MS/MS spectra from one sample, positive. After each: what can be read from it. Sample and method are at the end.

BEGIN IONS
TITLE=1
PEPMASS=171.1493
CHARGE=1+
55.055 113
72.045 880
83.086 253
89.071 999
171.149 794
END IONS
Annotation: C9H19N2O+; most likely C9H18N2O as [M+H]+. No structure assigned. Elutes at 0.1 min.
Ranked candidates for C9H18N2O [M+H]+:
3-Cyclohexyl-1,1-dimethylurea, CN(C)C(=O)NC1CCCCC1: 0.14
something else: 0.86
Peak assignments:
55.055 C4H7+
72.045 C3H6NO+ loss of C6H13N
83.086 C6H11+ loss of C3H8N2O
89.071 C3H9N2O+ loss of C6H10
171.149 C9H19N2O+ precursor

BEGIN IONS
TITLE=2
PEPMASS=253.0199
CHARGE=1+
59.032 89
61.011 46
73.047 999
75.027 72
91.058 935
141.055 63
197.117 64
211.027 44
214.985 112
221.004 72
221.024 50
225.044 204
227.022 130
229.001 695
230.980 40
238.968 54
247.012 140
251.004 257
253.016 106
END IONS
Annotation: Reads as iron adduct ion (FeC7H17O4S+). Elutes at 0.1 min.

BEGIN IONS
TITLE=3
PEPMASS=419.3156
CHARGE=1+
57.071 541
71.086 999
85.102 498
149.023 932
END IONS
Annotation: C26H43O4+; most likely C26H42O4 as [M+H]+. No structure assigned. Likely class: Benzene and substituted derivatives. Elutes at 0.1 min.
Ranked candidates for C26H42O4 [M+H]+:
Diisononyl phthalate, CC(C)CCCCCCOC(=O)c1ccccc1C(=O)OCCCCCCC(C)C: 0.30
Bis(3,5,5-trimethylhexyl) phthalate, CC(CCOC(=O)c1ccccc1C(=O)OCCC(C)CC(C)(C)C)CC(C)(C)C: 0.05
bis(2,4-dimethylheptyl) benzene-1,2-dicarboxylate, CCCC(C)CC(C)COC(=O)c1ccccc1C(=O)OCC(C)CC(C)CCC: 0.03
something else: 0.62
Peak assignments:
57.071 C4H9+
71.086 C5H11+
85.102 C6H13+
149.023 C8H5O3+

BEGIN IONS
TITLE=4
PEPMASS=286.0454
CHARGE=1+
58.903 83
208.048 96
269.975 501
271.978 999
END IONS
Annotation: Likely inorganic or metal-containing ion. This scan alone may not settle the call. Elutes at 0.1 min.

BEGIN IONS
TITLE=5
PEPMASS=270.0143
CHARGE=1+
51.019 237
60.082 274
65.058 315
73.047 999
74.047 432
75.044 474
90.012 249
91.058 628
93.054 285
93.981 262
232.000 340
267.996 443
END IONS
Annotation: Likely siloxane background ion. This scan alone may not settle the call. Elutes at 0.1 min.

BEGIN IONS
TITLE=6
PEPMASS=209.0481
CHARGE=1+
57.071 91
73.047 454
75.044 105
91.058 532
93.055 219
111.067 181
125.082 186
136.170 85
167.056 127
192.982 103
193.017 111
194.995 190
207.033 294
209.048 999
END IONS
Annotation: Likely metal adduct ion. Elutes at 0.1 min.

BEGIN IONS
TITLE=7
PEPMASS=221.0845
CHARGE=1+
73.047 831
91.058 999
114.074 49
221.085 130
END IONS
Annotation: Likely metal adduct ion. Elutes at 0.0 min.

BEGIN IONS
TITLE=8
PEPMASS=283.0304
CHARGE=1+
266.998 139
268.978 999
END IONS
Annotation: Likely inorganic or metal-containing ion. Elutes at 0.0 min.

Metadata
Organism or sample type: Desmarestia viridis
Mass spectrometer: Q Exactive HF
Preparation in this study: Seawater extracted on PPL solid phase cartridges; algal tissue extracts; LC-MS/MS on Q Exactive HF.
Material: algal tissue extract
Setting: kelp forest site 2
Data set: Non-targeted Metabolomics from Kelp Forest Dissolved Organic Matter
